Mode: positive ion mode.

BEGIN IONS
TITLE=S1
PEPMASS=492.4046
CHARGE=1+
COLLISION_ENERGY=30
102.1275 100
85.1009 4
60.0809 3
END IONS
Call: Tentative composition C30H54NO4+. Confidence 0.81. Retention 27.7 min.

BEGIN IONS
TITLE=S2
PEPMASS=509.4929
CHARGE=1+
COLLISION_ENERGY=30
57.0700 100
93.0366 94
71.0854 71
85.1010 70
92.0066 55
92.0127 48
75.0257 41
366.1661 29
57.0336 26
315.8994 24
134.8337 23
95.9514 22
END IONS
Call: Small ions: 85.1010 C6H13+, 71.0854 C5H11+, 57.0700 C4H9+, 57.0336 C3H5O+. Formula: undetermined. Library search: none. Retention 27.7 min.

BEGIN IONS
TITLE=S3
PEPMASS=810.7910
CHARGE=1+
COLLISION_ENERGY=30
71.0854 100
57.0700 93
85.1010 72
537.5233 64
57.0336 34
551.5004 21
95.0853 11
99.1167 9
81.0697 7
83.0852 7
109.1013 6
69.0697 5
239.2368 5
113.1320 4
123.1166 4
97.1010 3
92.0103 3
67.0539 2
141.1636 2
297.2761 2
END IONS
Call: Ion C51H104NO5+, likely [M+NH4]+ of C51H100O5; structure open. Confidence 0.89. Retention 27.7 min.
Annotated peaks: 537.5233 = C35H69O3+; 239.2368 = C16H31O+; 109.1013 = C8H13+; 99.1167 = C7H15+; 95.0853 = C7H11+; 85.1010 = C6H13+; 83.0852 = C6H11+; 81.0697 = C6H9+; 71.0854 = C5H11+; 69.0697 = C5H9+; 57.0700 = C4H9+; 57.0336 = C3H5O+

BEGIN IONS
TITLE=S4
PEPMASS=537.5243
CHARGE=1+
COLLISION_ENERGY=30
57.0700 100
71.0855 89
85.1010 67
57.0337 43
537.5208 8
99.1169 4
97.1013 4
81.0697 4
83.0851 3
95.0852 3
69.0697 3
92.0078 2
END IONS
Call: Tentative composition C35H69O3+. Confidence 0.60. Retention 27.7 min.
Annotated peaks: 537.5208 = precursor; 99.1169 = C7H15+; 97.1013 = C7H13+; 85.1010 = C6H13+; 81.0697 = C6H9+; 71.0855 = C5H11+; 57.0700 = C4H9+; 57.0337 = C3H5O+

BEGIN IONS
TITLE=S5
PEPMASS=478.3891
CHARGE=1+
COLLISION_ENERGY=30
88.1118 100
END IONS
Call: Tentative composition C29H52NO4+. Confidence 0.81. Retention 27.7 min.
Annotated peaks: 88.1118 = C5H14N+

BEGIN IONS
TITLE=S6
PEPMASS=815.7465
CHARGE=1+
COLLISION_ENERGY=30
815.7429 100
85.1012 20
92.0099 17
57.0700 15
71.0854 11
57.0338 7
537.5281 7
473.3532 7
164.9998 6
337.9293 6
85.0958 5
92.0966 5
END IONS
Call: Tentative composition C51H100NaO5+. Retention 27.7 min.
Annotated peaks: 815.7429 = precursor; 85.1012 = C6H13+; 71.0854 = C5H11+; 57.0700 = C4H9+; 57.0338 = C3H5O+

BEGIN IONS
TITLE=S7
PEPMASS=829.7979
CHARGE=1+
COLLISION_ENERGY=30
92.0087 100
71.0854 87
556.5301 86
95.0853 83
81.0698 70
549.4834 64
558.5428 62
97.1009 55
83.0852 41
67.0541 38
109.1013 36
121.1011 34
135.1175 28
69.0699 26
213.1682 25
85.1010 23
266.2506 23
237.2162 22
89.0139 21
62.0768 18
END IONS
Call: Small ions: 121.1011 C9H13+, 109.1013 C8H13+, 97.1009 C7H13+, 95.0853 C7H11+, 85.1010 C6H13+, 83.0852 C6H11+, 81.0698 C6H9+, 71.0854 C5H11+, 69.0699 C5H9+, 67.0541 C5H7+. Formula: undetermined. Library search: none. Retention 27.7 min.

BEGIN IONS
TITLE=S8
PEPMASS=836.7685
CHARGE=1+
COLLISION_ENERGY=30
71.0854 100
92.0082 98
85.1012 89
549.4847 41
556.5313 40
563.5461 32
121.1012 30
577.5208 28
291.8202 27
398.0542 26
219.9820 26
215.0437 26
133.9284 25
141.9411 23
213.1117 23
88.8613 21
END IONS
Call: Tentative composition C52H102NO6+. The spectrum may be mixed. Retention 27.8 min.

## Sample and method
Species: Mus musculus
Acquired on: Thermo Q Exactive Orbitrap
Preparation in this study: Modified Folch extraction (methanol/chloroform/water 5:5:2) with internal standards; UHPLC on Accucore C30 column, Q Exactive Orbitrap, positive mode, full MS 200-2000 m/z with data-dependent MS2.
This injection: strain: 3T3-L1; time: 96 h; material: differentiated adipocytes (cultured cells); dose: 100 uM; genotype: Bckdha knockout; cobalamin: 500 nM; treatment: iso-FA 16:0[D7] tracer
Dataset: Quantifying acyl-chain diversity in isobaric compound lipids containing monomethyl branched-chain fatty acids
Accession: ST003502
